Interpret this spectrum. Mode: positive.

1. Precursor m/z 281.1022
97.0287: 8 (C5H5O2+ (loss of C9H12O4)), 119.0494: 100 (C8H7O+ (loss of C6H10O5)), 201.0827: 4, 234.9515: 12
257.9682: 16
-> Ion formula probably C14H17O6+. Retention 7.1 min.

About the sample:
Organism or sample type: Mus musculus
MS platform: Q Exactive
Study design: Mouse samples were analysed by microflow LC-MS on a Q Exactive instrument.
Preparation in this study: Microflow LC on a Q Exactive.
Sample metadata: method: microflow LC, Q Exactive
Title: 07192021 samples QE data
Repository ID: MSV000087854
